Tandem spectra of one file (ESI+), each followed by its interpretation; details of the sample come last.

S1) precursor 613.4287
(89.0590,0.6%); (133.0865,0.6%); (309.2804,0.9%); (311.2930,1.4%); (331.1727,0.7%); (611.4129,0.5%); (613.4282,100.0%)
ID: C32H62NaO9+; most likely C32H62O9 as [M+Na]+. No structure assigned. Retention 7.5 min.

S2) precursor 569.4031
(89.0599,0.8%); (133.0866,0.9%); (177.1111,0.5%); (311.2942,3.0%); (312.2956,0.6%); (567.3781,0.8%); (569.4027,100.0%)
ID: Best ion formula, uncertain: C30H58NaO8+. This scan alone may not settle the call. (p = 0.81). Retention 7.5 min.
Peak assignments: 569.4027 C30H58NaO8+ precursor; 311.2942 C20H39O2+
Structure candidates for C30H58O8 [M+Na]+, most likely first: CCCCCCCCC=CCCCCCCCC(=O)OCCOCCOCCOCCOCCOCCO 26%; none of these 74%

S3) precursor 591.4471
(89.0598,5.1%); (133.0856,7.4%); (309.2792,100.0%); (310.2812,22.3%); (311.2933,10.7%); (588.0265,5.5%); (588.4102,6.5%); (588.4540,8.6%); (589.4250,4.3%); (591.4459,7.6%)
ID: C32H63O9+; most likely C32H62O9 as [M+H]+. No structure assigned. Class: Fatty Acyls. (p = 0.83). Retention 7.5 min.
Peak assignments: 591.4459 C32H63O9+ precursor; 309.2792 C20H37O2+
Structure candidates for C32H62O9 [M+H]+, most likely first: CCCCCCCCC=CCCCCCCCC(=O)OCCOCCOCCOCCOCCOCCOCCO (in silico) 18%; none of these 82%

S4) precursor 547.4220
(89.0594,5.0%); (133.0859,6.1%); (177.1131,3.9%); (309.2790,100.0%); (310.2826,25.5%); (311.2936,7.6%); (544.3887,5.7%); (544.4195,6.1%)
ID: Tentatively CCCCCCCCC=CCCCCCCCC(=O)OCCOCCOCCOCCOCCOCCO or a related isomer (C30H58O8, [M+H]+). Class: Fatty Acyls. (p = 0.54). Retention 7.5 min.
Peak assignments: 309.2790 C20H37O2+
Structure candidates for C30H58O8 [M+H]+, most likely first: CCCCCCCCC=CCCCCCCCC(=O)OCCOCCOCCOCCOCCOCCO 54%; none of these 46%

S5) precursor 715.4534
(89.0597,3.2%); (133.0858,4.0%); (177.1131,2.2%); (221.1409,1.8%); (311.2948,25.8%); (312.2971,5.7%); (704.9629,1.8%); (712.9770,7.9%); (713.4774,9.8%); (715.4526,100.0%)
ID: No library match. Formula: undetermined. Fragments with one fitting formula: 133.0858 C6H13O3+, 89.0597 C4H9O2+. Commonly read as 133.0858 (polyethylene glycol unit), though other structures fit. Retention 7.6 min.

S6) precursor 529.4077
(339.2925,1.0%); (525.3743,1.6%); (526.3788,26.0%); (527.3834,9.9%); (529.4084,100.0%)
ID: Best ion formula, uncertain: C28H58NaO7+. This ion alone may not settle the call. Retention 7.6 min.

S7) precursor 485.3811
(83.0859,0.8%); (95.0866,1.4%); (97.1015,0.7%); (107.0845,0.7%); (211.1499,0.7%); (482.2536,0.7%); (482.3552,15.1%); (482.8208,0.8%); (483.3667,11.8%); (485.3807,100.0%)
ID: Best ion formula, uncertain: C26H54NaO6+. This scan alone may not settle the call. Retention 7.6 min.

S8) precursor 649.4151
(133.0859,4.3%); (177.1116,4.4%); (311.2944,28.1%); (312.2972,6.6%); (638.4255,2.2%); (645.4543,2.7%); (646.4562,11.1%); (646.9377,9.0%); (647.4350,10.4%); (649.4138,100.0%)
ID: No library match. Formula: undetermined. Fragments with one fitting formula: 133.0859 C6H13O3+. Commonly read as 133.0859 (polyethylene glycol unit), though other structures fit. Retention 7.6 min.

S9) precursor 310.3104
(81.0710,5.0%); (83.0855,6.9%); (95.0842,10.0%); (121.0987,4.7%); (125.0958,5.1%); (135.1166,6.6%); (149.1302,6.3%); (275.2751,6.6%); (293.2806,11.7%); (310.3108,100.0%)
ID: The ion is C20H40NO+. Retention 7.6 min.

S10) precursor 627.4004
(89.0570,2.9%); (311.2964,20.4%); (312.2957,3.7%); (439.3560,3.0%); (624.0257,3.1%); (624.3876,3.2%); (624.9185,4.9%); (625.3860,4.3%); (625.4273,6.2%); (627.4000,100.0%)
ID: Best ion formula, uncertain: C36H55N2O7+. Retention 7.7 min.

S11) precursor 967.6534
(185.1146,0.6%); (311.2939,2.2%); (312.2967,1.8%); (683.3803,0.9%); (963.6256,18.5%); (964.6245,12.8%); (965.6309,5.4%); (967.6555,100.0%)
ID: Best ion formula, uncertain: C48H96NaO17+. This ion alone may not settle the call. Retention 7.8 min.

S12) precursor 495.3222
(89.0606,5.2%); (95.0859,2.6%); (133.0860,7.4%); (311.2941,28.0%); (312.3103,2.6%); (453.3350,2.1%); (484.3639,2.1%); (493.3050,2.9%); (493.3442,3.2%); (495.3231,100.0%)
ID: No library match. Formula: undetermined. Fragments with one fitting formula: 133.0860 C6H13O3+, 95.0859 C7H11+. Commonly read as 133.0860 (polyethylene glycol unit), though other structures fit. Retention 7.8 min.

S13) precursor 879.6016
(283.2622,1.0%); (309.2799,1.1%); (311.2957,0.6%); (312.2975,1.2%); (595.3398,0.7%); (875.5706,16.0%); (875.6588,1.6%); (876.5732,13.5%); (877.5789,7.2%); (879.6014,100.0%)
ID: Best ion formula, uncertain: C44H88NaO15+. This ion alone may not settle the call. Retention 7.8 min.

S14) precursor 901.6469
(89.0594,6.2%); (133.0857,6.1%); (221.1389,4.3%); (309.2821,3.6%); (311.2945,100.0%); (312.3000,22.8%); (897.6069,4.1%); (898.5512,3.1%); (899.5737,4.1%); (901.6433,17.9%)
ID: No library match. Formula: undetermined. Fragments with one fitting formula: 133.0857 C6H13O3+, 89.0594 C4H9O2+. Retention 7.8 min.

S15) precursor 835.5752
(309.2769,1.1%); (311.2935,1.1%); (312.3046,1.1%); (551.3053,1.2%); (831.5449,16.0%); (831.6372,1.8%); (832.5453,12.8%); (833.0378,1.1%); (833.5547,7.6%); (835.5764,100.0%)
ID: Best ion formula, uncertain: C42H84NaO14+. This ion alone may not settle the call. Retention 7.8 min.

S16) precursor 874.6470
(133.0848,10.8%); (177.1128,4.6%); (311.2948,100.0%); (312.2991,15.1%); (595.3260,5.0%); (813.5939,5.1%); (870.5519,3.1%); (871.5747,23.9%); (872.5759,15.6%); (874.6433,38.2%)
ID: Best ion formula, uncertain: C44H92NO15+. (p = 0.61). Retention 7.8 min.
Peak assignments: 874.6433 C44H92NO15+ precursor; 813.5939 C42H85O14+ loss of C2H7NO; 311.2948 C20H39O2+; 177.1128 C8H17O4+
Structure candidates for C44H88O15 [M+NH4]+, most likely first: CCCCCCCCCCCCCCCCCC(=O)OCCOCCOCCOCCOCCOCCOCCOCCOCCOCCOCCOCCOCCO (in silico) 19%; none of these 81%

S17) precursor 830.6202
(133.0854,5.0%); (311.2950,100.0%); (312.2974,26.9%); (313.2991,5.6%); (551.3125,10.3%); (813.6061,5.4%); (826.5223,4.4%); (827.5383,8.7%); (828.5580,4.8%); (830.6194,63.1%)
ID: Tentatively CCCCCCCCCCCCCCCCCC(=O)OCCOCCOCCOCCOCCOCCOCCOCCOCCOCCOCCOCCO or a related isomer (C42H84O14, [M+NH4]+). Class: Fatty Acyls. (p = 0.52). Retention 7.8 min.
Peak assignments: 830.6194 C42H88NO14+ precursor; 311.2950 C20H39O2+; 133.0854 C6H13O3+
Structure candidates for C42H84O14 [M+NH4]+, most likely first: CCCCCCCCCCCCCCCCCC(=O)OCCOCCOCCOCCOCCOCCOCCOCCOCCOCCOCCOCCO 52%; CCCCCCCCC(CCCCCCCC)C(=O)OCCOCCOCCOCCOCCOCCOCCOCCOCCOCCOCCOCCO 5%; none of these 43%

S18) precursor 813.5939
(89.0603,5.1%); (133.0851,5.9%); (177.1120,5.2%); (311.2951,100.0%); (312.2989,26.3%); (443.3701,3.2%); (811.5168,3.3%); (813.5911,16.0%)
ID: Tentatively CCCCCCCCCCCCCCCCCC(=O)OCCOCCOCCOCCOCCOCCOCCOCCOCCOCCOCCOCCO or a related isomer (C42H84O14, [M+H]+). This scan alone may not settle the call. (p = 0.54). Retention 7.8 min.
Peak assignments: 813.5911 C42H85O14+ precursor; 311.2951 C20H39O2+; 177.1120 C8H17O4+; 133.0851 C6H13O3+; 89.0603 C4H9O2+
Structure candidates for C42H84O14 [M+H]+, most likely first: CCCCCCCCCCCCCCCCCC(=O)OCCOCCOCCOCCOCCOCCOCCOCCOCCOCCOCCOCCO 54%; CCCCCCCCC(CCCCCCCC)C(=O)OCCOCCOCCOCCOCCOCCOCCOCCOCCOCCOCCOCCO 3%; none of these 43%

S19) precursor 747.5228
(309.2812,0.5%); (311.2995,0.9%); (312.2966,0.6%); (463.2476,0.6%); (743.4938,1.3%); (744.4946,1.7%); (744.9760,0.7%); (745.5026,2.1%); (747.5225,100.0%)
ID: Best ion formula, uncertain: C38H76NaO12+. This scan alone may not settle the call. Retention 7.8 min.

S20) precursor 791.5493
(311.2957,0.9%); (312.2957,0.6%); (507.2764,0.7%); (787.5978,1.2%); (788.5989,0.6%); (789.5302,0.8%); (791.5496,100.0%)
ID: The ion is C40H80NaO13+. This ion alone may not settle the call. Retention 7.8 min.

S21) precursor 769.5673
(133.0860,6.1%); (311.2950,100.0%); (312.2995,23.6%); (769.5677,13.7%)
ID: Tentatively CCCCCCCCCCCCCCCCCC(=O)OCCOCCOCCOCCOCCOCCOCCOCCOCCOCCOCCO or a related isomer (C40H80O13, [M+H]+). (p = 0.66). Retention 7.9 min.
Peak assignments: 769.5677 C40H81O13+ precursor; 311.2950 C20H39O2+; 133.0860 C6H13O3+
Structure candidates for C40H80O13 [M+H]+, most likely first: CCCCCCCCCCCCCCCCCC(=O)OCCOCCOCCOCCOCCOCCOCCOCCOCCOCCOCCO 66%; none of these 34%

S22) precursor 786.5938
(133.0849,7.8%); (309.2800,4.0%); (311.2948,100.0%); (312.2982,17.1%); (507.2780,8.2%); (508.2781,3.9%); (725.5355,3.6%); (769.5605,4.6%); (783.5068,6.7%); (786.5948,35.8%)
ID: Best ion formula, uncertain: C40H84NO13+. This ion alone may not settle the call. (p = 0.79). Retention 7.9 min.
Peak assignments: 786.5948 C40H84NO13+ precursor; 311.2948 C20H39O2+

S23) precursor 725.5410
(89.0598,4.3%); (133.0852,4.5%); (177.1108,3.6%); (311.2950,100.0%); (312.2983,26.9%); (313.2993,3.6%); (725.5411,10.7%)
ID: Tentatively CCCCCCCCCCCCCCCCCC(=O)OCCOCCOCCOCCOCCOCCOCCOCCOCCOCCO or a related isomer (C38H76O12, [M+H]+). (p = 0.58). Retention 7.9 min.
Peak assignments: 725.5411 C38H77O12+ precursor; 311.2950 C20H39O2+; 133.0852 C6H13O3+; 89.0598 C4H9O2+
Structure candidates for C38H76O12 [M+H]+, most likely first: CCCCCCCCCCCCCCCCCC(=O)OCCOCCOCCOCCOCCOCCOCCOCCOCCOCCO 58%; none of these 42%

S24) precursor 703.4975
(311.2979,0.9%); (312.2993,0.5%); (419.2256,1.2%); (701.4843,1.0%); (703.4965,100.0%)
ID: Tentatively CCCCCCCCCCCCCCCCCC(=O)OCCOCCOCCOCCOCCOCCOCCOCCOCCO or a related isomer (C36H72O11, [M+Na]+). Retention 7.9 min.

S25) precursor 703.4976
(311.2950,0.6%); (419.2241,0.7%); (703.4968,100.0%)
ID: Best ion formula, uncertain: C36H72NaO11+. Retention 7.9 min.

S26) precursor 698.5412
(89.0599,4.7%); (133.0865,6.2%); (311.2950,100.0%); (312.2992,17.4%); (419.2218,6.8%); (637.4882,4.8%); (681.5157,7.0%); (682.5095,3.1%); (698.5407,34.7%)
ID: [M+NH4]+ of C36H72O11; probably CCCCCCCCCCCCCCCCCC(=O)OCCOCCOCCOCCOCCOCCOCCOCCOCCO or a near isomer. Class: Fatty Acyls. (p = 0.70). Retention 7.9 min.
Peak assignments: 698.5407 C36H76NO11+ precursor; 681.5157 C36H73O11+ loss of NH3; 637.4882 C34H69O10+ loss of C2H7NO; 311.2950 C20H39O2+; 133.0865 C6H13O3+; 89.0599 C4H9O2+
Structure candidates for C36H72O11 [M+NH4]+, most likely first: CCCCCCCCCCCCCCCCCC(=O)OCCOCCOCCOCCOCCOCCOCCOCCOCCO 70%; none of these 30%

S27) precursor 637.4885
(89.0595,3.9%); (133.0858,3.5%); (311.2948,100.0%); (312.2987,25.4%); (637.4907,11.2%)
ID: Tentatively CCCCCCCCCCCCCCCCCC(=O)OCCOCCOCCOCCOCCOCCOCCOCCO or a related isomer (C34H68O10, [M+H]+). Class: Fatty Acyls. (p = 0.64). Retention 7.9 min.
Peak assignments: 637.4907 C34H69O10+ precursor; 311.2948 C20H39O2+
Structure candidates for C34H68O10 [M+H]+, most likely first: CCCCCCCCCCCCCCCCCC(=O)OCCOCCOCCOCCOCCOCCOCCOCCO 64%; none of these 36%

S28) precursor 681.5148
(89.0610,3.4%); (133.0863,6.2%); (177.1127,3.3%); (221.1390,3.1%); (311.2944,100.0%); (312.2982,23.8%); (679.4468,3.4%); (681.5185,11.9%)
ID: Tentatively CCCCCCCCCCCCCCCCCC(=O)OCCOCCOCCOCCOCCOCCOCCOCCOCCO or a related isomer (C36H72O11, [M+H]+). Class: Fatty Acyls. (p = 0.67). Retention 7.9 min.
Peak assignments: 681.5185 C36H73O11+ precursor; 311.2944 C20H39O2+; 133.0863 C6H13O3+
Structure candidates for C36H72O11 [M+H]+, most likely first: CCCCCCCCCCCCCCCCCC(=O)OCCOCCOCCOCCOCCOCCOCCOCCOCCO 67%; none of these 33%

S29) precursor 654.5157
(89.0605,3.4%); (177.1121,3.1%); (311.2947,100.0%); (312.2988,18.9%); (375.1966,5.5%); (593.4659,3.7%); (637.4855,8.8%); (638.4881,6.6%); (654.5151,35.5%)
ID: Best ion formula, uncertain: C34H72NO10+. This ion alone may not settle the call. (p = 0.68). Retention 7.9 min.
Peak assignments: 654.5151 C34H72NO10+ precursor; 311.2947 C20H39O2+

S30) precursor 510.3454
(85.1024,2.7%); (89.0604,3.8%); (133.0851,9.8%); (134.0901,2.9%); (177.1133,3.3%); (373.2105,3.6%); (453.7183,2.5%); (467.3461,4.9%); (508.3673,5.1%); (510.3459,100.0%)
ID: Best ion formula, uncertain: C25H54NO5P2+. This scan alone may not settle the call. Retention 8.1 min.

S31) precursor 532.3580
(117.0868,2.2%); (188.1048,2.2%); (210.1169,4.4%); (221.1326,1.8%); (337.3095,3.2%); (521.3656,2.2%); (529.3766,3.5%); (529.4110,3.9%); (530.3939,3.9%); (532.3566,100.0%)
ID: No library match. Formula: undetermined. Retention 8.1 min.

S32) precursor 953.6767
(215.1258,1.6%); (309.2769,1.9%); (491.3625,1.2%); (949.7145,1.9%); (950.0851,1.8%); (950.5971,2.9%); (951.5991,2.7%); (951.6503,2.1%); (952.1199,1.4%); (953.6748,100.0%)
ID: Best ion formula, uncertain: C48H98NaO16+. This ion alone may not settle the call. Retention 8.1 min.

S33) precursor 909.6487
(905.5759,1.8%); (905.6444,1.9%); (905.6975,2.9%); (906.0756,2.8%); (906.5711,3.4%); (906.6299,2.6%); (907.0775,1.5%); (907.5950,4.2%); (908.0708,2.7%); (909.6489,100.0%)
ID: Best ion formula, uncertain: C46H94NaO15+. This ion alone may not settle the call. Retention 8.1 min.

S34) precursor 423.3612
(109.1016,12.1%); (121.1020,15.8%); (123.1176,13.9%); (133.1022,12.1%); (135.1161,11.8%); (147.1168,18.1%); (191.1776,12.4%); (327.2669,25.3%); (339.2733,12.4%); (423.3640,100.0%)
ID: Best ion formula, uncertain: C30H47O+. Retention 8.1 min.
